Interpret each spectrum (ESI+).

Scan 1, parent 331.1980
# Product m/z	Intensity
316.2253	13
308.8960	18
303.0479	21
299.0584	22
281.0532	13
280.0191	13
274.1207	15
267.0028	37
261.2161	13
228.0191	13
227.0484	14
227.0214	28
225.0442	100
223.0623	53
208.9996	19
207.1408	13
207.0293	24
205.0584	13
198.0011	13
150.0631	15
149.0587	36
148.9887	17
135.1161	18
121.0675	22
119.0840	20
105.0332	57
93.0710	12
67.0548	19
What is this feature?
Fragments with one fitting formula: 135.1161 C10H15+, 67.0548 C5H7+. RT 455 s.

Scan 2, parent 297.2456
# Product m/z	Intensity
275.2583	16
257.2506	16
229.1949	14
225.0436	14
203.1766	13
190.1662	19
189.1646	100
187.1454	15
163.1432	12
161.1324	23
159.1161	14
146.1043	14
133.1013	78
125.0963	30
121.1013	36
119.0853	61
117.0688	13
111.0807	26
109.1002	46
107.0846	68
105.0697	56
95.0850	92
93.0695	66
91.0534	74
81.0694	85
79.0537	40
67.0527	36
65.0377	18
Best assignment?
Composition C18H33O3+; not identified further. Estimated probability 0.98. RT 467 s.
Annotated peaks: m/z 65.0377 C5H5+ | m/z 79.0537 C6H7+ | m/z 81.0694 C6H9+ | m/z 91.0534 C7H7+ | m/z 93.0695 C7H9+ | m/z 95.0850 C7H11+ | m/z 105.0697 C8H9+ | m/z 107.0846 C8H11+ | m/z 109.1002 C8H13+ | m/z 111.0807 C7H11O+ | m/z 117.0688 C9H9+ | m/z 119.0853 C9H11+ | m/z 121.1013 C9H13+ | m/z 125.0963 C8H13O+ | m/z 133.1013 C10H13+ | m/z 159.1161 C12H15+ | m/z 161.1324 C12H17+ | m/z 229.1949 C17H25+

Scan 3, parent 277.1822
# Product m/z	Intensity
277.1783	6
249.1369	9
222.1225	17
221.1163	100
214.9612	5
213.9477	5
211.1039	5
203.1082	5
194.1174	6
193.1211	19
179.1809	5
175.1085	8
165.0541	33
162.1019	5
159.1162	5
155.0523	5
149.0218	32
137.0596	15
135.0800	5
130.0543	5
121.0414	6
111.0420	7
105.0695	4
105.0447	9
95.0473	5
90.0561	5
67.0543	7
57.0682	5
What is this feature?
Ion C17H25O3+, likely [M+H]+ of C17H24O3; structure open. Estimated probability 0.76. RT 481 s.
Annotated peaks: m/z 67.0543 C5H7+ | m/z 105.0695 C8H9+ | m/z 135.0800 C9H11O+ | m/z 137.0596 C8H9O2+ | m/z 159.1162 C12H15+ | m/z 165.0541 C9H9O3+ | m/z 193.1211 C12H17O2+ | m/z 221.1163 C13H17O3+ | m/z 277.1783 C17H25O3+ (precursor)

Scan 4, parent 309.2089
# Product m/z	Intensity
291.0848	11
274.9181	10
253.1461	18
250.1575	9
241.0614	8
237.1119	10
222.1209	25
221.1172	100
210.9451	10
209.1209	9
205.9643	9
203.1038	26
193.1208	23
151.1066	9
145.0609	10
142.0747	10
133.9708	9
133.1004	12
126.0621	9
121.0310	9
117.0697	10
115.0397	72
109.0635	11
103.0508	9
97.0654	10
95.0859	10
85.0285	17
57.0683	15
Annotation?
Ion formula probably C18H29O4+. Estimated probability 0.86. RT 490 s.
Annotated peaks: m/z 85.0285 C4H5O2+ | m/z 95.0859 C7H11+ | m/z 97.0654 C6H9O+ | m/z 115.0397 C5H7O3+ | m/z 117.0697 C9H9+ | m/z 133.1004 C10H13+ | m/z 193.1208 C12H17O2+ | m/z 221.1172 C13H17O3+ | m/z 237.1119 C13H17O4+
Ranked candidates for C18H28O4 [M+H]+: 5-O-Methylembelin, CCCCCCCCCCCC1=C(O)C(=O)C=C(OC)C1=O: 47% | something else: 53%

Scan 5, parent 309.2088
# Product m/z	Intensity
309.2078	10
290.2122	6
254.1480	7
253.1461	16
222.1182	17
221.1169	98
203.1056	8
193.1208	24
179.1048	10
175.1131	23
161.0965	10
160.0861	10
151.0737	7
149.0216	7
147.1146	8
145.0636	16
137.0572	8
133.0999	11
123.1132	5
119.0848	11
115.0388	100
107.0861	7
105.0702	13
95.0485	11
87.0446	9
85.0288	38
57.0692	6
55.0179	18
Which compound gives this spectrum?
Ion C18H29O4+, likely [M+H]+ of C18H28O4; structure open. Estimated probability 0.79. RT 493 s.
Annotated peaks: m/z 55.0179 C3H3O+ | m/z 57.0692 C4H9+ | m/z 85.0288 C4H5O2+ | m/z 87.0446 C4H7O2+ | m/z 95.0485 C6H7O+ | m/z 105.0702 C8H9+ | m/z 107.0861 C8H11+ | m/z 115.0388 C5H7O3+ | m/z 119.0848 C9H11+ | m/z 145.0636 C10H9O+ | m/z 161.0965 C11H13O+ | m/z 193.1208 C12H17O2+ | m/z 221.1169 C13H17O3+ | m/z 309.2078 C18H29O4+ (precursor)

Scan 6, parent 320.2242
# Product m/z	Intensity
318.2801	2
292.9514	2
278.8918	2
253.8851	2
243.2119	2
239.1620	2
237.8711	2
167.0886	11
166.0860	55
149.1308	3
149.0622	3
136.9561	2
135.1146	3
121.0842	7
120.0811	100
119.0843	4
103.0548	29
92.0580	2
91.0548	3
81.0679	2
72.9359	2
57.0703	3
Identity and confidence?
[M+H]+ of C19H29NO3, probably Phe-C10:0, CCCCCCCCCC(=O)NC(Cc1ccccc1)C(=O)O. Class: Carboxylic acids and derivatives. Estimated probability 0.75. RT 494 s.
Annotated peaks: m/z 103.0548 C8H7+ | m/z 119.0843 C9H11+ | m/z 120.0811 C8H10N+ phenylalanine immonium | m/z 166.0860 C9H12NO2+ (*NC(Cc1ccccc1)C(=O)O)
Ranked candidates for C19H29NO3 [M+H]+: Phe-C10:0, CCCCCCCCCC(=O)NC(Cc1ccccc1)C(=O)O: 75% | something else: 25%

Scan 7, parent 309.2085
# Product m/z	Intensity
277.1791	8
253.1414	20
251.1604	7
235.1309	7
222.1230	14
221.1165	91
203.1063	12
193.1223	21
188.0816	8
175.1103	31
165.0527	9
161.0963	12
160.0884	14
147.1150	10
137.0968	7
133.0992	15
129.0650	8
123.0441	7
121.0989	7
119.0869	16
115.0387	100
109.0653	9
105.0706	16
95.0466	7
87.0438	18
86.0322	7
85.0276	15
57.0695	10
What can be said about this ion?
Ion C18H29O4+, likely [M+H]+ of C18H28O4; structure open. Estimated probability 0.79. RT 496 s.
Annotated peaks: m/z 57.0695 C4H9+ | m/z 85.0276 C4H5O2+ | m/z 87.0438 C4H7O2+ | m/z 105.0706 C8H9+ | m/z 109.0653 C7H9O+ | m/z 115.0387 C5H7O3+ | m/z 123.0441 C7H7O2+ | m/z 137.0968 C9H13O+ | m/z 160.0884 C11H12O+• | m/z 161.0963 C11H13O+ | m/z 193.1223 C12H17O2+ | m/z 221.1165 C13H17O3+ | m/z 277.1791 C17H25O3+

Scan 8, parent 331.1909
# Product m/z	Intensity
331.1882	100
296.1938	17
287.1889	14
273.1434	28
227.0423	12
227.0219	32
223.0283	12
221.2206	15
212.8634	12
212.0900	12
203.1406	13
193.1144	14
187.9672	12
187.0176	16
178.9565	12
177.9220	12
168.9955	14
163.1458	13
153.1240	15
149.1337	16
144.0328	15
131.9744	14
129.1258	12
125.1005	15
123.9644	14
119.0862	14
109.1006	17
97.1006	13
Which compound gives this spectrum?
Ion formula probably C18H28NaO4+. Much of the strong signal is not assigned to this ion. RT 496 s.

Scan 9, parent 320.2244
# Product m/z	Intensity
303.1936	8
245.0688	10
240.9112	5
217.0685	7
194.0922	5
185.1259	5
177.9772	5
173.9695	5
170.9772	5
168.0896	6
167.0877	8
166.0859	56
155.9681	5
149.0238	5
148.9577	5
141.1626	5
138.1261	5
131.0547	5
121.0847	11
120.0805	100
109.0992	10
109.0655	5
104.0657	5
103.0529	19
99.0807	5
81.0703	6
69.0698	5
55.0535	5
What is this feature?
Likely Phe-C10:0, CCCCCCCCCC(=O)NC(Cc1ccccc1)C(=O)O or a close isomer (C19H29NO3, [M+H]+). Estimated probability 0.75. RT 498 s.
Annotated peaks: m/z 55.0535 C4H7+ | m/z 69.0698 C5H9+ | m/z 81.0703 C6H9+ | m/z 99.0807 C6H11O+ | m/z 109.0655 C7H9O+ | m/z 120.0805 C8H10N+ | m/z 141.1626 C10H21+ | m/z 149.0238 C8H5O3+ | m/z 166.0859 C9H12NO2+ | m/z 303.1936 C19H27O3+
Ranked candidates for C19H29NO3 [M+H]+: Phe-C10:0, CCCCCCCCCC(=O)NC(Cc1ccccc1)C(=O)O: 43% | 2-(3,7-dimethyloctanoylamino)-3-phenylpropanoic acid, CC(C)CCCC(C)CC(=O)NC(Cc1ccccc1)C(=O)O: 15% | something else: 42%

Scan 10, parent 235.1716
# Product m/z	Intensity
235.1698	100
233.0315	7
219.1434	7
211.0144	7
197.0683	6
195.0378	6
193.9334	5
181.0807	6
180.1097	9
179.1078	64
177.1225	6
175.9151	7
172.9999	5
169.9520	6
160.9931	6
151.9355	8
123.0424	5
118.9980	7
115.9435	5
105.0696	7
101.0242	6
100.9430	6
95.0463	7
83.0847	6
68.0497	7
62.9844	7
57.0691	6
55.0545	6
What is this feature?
Ion C15H23O2+, likely [M+H]+ of C15H22O2; structure open. RT 504 s.

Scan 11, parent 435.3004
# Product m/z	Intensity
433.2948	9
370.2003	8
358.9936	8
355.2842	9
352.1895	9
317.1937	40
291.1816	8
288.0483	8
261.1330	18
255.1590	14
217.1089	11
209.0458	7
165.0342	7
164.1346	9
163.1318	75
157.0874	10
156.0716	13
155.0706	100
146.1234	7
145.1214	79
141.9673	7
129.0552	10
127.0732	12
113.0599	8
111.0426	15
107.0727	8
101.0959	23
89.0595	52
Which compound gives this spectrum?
Tentatively Bis[2-(2-butoxyethoxy)ethyl] hexandioate, CCCCOCCOCCOC(=O)CCCCC(=O)OCCOCCOCCCC (C22H42O8, [M+H]+). Estimated probability 0.63. RT 513 s.
Annotated peaks: m/z 89.0595 C4H9O2+ | m/z 101.0959 C6H13O+ | m/z 113.0599 C6H9O2+ | m/z 129.0552 C6H9O3+ | m/z 145.1214 C8H17O2+ | m/z 155.0706 C8H11O3+ | m/z 163.1318 C8H19O3+ | m/z 261.1330 C12H21O6+ | m/z 291.1816 C14H27O6+ | m/z 317.1937 C16H29O6+ | m/z 355.2842 C21H39O4+
Ranked candidates for C22H42O8 [M+H]+: Bis[2-(2-butoxyethoxy)ethyl] hexandioate, CCCCOCCOCCOC(=O)CCCCC(=O)OCCOCCOCCCC: 63% | bis[2-[2-(2-methylpropoxy)ethoxy]ethyl] hexanedioate, CC(C)COCCOCCOC(=O)CCCCC(=O)OCCOCCOCC(C)C: 8% | bis[2-(2-butoxyethoxy)ethyl] 2-propylpropanedioate, CCCCOCCOCCOC(=O)C(CCC)C(=O)OCCOCCOCCCC: 4% | bis[2-(2-butoxyethoxy)ethyl] 3-methylpentanedioate, CCCCOCCOCCOC(=O)CC(C)CC(=O)OCCOCCOCCCC: 3% | something else: 22%

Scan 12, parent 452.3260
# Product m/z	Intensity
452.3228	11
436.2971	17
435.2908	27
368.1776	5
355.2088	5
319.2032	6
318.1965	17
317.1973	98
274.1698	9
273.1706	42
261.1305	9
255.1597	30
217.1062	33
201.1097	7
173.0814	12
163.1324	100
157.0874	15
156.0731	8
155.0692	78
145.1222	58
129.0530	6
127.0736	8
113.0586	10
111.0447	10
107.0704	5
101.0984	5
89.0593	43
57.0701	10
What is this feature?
Tentatively Bis[2-(2-butoxyethoxy)ethyl] hexandioate, CCCCOCCOCCOC(=O)CCCCC(=O)OCCOCCOCCCC (C22H42O8, [M+NH4]+). Estimated probability 0.69. RT 516 s.
Annotated peaks: m/z 57.0701 C4H9+ | m/z 89.0593 C4H9O2+ | m/z 107.0704 C4H11O3+ | m/z 111.0447 C6H7O2+ | m/z 113.0586 C6H9O2+ | m/z 145.1222 C8H17O2+ | m/z 155.0692 C8H11O3+ | m/z 157.0874 C11H11N+• | m/z 163.1324 C8H19O3+ | m/z 173.0814 C8H13O4+ | m/z 217.1062 C10H17O5+ | m/z 452.3228 C22H46NO8+ (precursor)
Ranked candidates for C22H42O8 [M+NH4]+: Bis[2-(2-butoxyethoxy)ethyl] hexandioate, CCCCOCCOCCOC(=O)CCCCC(=O)OCCOCCOCCCC: 69% | bis[2-[2-(2-methylpropoxy)ethoxy]ethyl] hexanedioate, CC(C)COCCOCCOC(=O)CCCCC(=O)OCCOCCOCC(C)C: 7% | bis[2-(2-butoxyethoxy)ethyl] 3-methylpentanedioate, CCCCOCCOCCOC(=O)CC(C)CC(=O)OCCOCCOCCCC: 3% | something else: 21%

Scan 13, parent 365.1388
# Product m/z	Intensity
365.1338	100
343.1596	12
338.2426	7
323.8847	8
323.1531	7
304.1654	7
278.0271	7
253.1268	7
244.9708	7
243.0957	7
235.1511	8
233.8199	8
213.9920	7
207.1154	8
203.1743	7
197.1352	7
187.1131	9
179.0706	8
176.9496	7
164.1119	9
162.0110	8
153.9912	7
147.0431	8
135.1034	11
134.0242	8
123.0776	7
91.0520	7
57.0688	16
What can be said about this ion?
Ion formula probably C20H22NaO5+. RT 528 s.

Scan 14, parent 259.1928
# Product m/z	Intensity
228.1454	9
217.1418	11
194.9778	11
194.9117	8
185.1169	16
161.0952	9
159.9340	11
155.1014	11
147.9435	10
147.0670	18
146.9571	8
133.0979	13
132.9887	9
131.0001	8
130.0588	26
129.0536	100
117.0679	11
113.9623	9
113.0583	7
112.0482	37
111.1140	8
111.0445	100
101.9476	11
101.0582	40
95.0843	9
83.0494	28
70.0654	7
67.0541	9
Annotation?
Likely dibutyladipate, CCCCOC(=O)CCCCC(=O)OCCCC or a close isomer (C14H26O4, [M+H]+). Estimated probability 0.87. RT 533 s.
Annotated peaks: m/z 67.0541 C5H7+ | m/z 83.0494 C5H7O+ | m/z 95.0843 C7H11+ | m/z 111.0445 C6H7O2+ | m/z 129.0536 C6H9O3+ | m/z 161.0952 C11H13O+ | m/z 185.1169 C10H17O3+ | m/z 217.1418 C11H21O4+
Ranked candidates for C14H26O4 [M+H]+: dibutyladipate, CCCCOC(=O)CCCCC(=O)OCCCC: 43% | 1-O-butyl 6-O-(2-methylpropyl) hexanedioate, CCCCOC(=O)CCCCC(=O)OCC(C)C: 10% | Diisobutyl adipate, CC(C)COC(=O)CCCCC(=O)OCC(C)C: 6% | 6-octoxy-6-oxohexanoic acid, CCCCCCCCOC(=O)CCCCC(=O)O: 5% | dibutyl 3-methylpentanedioate, CCCCOC(=O)CC(C)CC(=O)OCCCC: 4% | something else: 32%

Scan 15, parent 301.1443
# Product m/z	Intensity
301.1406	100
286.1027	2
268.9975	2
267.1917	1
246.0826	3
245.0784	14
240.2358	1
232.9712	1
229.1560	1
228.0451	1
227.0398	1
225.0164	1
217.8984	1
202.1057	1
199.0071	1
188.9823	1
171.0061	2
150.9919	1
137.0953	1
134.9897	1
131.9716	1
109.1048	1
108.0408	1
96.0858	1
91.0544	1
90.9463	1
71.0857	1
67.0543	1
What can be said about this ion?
Tentatively Dibutyl phthalate, CCCCOC(=O)c1ccccc1C(=O)OCCCC or a related isomer (C16H22O4, [M+Na]+). Class: Benzene and substituted derivatives. Estimated probability 0.58. RT 538 s.
Annotated peaks: m/z 67.0543 C5H7+ | m/z 71.0857 C5H11+ | m/z 91.0544 C7H7+ | m/z 137.0953 C9H13O+ | m/z 229.1560 C14H22NaO+ | m/z 245.0784 C12H14NaO4+ | m/z 301.1406 C16H22NaO4+ (precursor)
Ranked candidates for C16H22O4 [M+Na]+: Dibutyl phthalate, CCCCOC(=O)c1ccccc1C(=O)OCCCC: 58% | Diisobutyl phthalate, CC(C)COC(=O)c1ccccc1C(=O)OCC(C)C: 7% | Butyl isobutyl phthalate, CCCCOC(=O)c1ccccc1C(=O)OCC(C)C: 6% | something else: 29%

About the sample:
Mass spectrometer: Xevo G2 Q-Tof
Run type: medium control
Title: Stachybotrys at
Tags: spirolactans
Repository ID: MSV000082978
